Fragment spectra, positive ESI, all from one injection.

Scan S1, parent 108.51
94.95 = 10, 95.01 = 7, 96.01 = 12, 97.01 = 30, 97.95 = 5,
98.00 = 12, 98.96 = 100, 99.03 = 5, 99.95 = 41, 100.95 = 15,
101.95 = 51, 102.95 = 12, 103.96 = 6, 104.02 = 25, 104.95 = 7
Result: Reads as inorganic or metal-containing ion. tR 849 s.

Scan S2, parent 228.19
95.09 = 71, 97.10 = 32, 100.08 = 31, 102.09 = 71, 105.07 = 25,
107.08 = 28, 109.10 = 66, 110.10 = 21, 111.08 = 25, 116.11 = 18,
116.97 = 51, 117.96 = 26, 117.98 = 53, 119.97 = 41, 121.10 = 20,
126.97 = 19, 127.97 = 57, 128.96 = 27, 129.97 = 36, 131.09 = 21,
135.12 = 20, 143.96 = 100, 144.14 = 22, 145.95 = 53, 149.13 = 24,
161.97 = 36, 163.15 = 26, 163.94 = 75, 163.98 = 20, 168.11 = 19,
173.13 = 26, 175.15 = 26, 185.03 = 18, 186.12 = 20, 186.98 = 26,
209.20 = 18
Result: Ion formula probably C13H26NO2+. tR 856 s.

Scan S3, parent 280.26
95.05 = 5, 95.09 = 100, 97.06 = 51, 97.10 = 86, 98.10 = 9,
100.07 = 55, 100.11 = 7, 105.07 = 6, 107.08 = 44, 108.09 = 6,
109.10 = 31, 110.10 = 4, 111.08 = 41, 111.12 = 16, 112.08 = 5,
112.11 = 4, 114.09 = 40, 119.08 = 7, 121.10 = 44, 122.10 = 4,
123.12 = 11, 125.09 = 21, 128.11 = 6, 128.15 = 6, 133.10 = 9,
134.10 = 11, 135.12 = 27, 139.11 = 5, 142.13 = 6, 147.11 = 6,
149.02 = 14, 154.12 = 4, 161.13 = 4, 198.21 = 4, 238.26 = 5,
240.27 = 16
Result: Ion formula probably C18H34NO+. A better scan would help confirm this. tR 858 s.

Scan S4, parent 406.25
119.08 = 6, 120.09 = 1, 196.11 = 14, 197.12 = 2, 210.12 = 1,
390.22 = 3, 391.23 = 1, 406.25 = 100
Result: [M+H]+ of C30H31N, probably diAMS, CC(C)(c1ccccc1)c1ccc(Nc2ccc(C(C)(C)c3ccccc3)cc2)cc1. Likely class: Benzene and substituted derivatives. tR 871 s.
Structure candidates for C30H31N [M+H]+, most likely first: diAMS, CC(C)(c1ccccc1)c1ccc(Nc2ccc(C(C)(C)c3ccccc3)cc2)cc1: 0.84; none of these: 0.16

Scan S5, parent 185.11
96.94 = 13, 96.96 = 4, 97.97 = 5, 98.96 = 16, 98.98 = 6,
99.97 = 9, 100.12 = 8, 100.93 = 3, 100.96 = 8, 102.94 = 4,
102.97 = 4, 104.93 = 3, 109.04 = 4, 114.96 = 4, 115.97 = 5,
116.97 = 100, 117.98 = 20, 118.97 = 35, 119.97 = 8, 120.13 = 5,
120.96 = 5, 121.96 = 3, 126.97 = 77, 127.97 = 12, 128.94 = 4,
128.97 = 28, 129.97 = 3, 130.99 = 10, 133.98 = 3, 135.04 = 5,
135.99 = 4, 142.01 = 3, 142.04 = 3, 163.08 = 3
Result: Reads as inorganic or metal-containing ion. tR 878 s.

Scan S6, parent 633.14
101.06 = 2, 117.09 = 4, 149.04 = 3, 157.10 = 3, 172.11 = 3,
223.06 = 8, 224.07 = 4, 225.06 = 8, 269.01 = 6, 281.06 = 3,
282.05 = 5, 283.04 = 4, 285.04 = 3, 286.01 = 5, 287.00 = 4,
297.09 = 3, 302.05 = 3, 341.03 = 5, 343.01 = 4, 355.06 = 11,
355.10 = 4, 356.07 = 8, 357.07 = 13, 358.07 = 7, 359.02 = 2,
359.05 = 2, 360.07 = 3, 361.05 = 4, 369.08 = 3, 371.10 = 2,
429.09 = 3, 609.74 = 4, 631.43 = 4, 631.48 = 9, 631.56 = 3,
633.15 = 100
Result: Ion formula probably C27H30NaO16+. tR 894 s.

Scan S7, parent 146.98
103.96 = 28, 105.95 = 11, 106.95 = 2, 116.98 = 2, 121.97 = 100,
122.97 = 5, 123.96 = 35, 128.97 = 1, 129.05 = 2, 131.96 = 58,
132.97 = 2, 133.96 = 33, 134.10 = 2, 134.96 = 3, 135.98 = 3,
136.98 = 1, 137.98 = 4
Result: Reads as inorganic or metal-containing ion. tR 901 s.

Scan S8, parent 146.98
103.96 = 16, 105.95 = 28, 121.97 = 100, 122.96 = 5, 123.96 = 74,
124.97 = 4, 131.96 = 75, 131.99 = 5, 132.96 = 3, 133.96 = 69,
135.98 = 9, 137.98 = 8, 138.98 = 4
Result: Reads as inorganic or metal-containing ion. tR 986 s.

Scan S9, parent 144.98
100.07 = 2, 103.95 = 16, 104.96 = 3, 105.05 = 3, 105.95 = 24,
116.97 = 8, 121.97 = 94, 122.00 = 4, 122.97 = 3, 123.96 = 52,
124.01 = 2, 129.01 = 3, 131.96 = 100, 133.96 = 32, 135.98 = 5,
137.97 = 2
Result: Reads as inorganic or metal-containing ion. tR 1001 s.

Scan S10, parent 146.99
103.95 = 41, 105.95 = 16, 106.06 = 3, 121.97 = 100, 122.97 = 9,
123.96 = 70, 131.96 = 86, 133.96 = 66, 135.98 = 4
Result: Reads as inorganic or metal-containing ion. tR 1035 s.

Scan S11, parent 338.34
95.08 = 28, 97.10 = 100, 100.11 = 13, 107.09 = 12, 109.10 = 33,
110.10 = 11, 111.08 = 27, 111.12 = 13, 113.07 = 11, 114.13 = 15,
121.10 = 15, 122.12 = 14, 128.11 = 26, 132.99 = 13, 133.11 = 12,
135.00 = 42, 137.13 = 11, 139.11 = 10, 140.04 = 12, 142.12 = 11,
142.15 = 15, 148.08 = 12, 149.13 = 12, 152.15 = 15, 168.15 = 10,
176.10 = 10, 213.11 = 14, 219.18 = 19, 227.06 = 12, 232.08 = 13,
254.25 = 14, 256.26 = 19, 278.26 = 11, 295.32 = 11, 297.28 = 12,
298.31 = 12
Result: Ion formula probably C22H44NO+. tR 1040 s.

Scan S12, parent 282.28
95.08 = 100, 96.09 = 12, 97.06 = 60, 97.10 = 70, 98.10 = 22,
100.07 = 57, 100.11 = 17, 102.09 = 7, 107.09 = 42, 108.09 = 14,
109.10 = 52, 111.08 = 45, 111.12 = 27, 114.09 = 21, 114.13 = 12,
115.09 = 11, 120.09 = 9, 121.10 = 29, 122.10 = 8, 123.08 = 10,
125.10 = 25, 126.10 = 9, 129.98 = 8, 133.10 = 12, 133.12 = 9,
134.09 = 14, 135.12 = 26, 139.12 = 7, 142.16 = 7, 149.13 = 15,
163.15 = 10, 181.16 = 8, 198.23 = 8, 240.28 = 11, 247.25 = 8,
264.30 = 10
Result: Ion formula probably C18H36NO+. A better scan would help confirm this. tR 1042 s.

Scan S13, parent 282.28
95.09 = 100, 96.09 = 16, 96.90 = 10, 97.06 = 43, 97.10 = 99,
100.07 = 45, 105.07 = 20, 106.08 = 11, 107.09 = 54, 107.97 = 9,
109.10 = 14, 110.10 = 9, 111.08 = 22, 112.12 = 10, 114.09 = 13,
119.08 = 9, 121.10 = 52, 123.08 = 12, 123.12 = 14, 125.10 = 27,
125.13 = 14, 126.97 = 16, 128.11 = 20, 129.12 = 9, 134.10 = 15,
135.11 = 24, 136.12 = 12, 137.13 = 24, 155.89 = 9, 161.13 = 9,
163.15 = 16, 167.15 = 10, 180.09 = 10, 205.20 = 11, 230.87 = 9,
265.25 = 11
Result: Ion formula probably C18H36NO+. tR 1113 s.

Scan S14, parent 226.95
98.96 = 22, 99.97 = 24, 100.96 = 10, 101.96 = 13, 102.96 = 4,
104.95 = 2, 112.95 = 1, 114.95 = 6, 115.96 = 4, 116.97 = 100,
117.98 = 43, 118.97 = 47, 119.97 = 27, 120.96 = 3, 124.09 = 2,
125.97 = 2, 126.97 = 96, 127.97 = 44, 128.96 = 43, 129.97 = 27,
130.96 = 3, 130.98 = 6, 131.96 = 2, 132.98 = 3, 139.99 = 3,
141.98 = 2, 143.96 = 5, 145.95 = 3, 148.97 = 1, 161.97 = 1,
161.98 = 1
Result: Reads as inorganic or metal-containing ion. tR 1117 s.

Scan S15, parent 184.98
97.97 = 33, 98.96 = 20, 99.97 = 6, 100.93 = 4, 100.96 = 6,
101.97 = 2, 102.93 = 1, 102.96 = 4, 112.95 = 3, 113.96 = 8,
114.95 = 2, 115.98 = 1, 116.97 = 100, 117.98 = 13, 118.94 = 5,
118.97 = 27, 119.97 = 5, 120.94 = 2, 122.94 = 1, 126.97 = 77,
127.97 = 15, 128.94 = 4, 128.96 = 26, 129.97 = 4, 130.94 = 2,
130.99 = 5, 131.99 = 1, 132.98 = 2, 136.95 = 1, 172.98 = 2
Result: Reads as inorganic or metal-containing ion. tR 1117 s.

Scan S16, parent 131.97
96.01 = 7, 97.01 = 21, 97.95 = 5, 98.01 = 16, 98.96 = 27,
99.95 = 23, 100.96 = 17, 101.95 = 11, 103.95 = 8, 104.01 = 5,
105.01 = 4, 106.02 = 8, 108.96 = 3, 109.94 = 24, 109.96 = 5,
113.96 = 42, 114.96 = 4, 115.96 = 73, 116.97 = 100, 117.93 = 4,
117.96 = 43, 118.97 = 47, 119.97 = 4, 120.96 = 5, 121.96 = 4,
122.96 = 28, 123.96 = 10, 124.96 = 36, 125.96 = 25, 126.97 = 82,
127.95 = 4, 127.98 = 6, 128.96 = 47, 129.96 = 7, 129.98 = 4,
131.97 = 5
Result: Reads as inorganic or metal-containing ion. tR 1120 s.

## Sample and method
Instrument: compact
Preparation in this study: Cultures grown on Cheese Curd Agar, extracted with acetonitrile, analysed by LC-MS/MS on a Bruker compact instrument.
This injection: extract: acetonitrile; run type: medium control; method: LC-MS/MS, Bruker compact; medium: Cheese Curd Agar
Title: 20200304 WT laeA P.solitum extracts
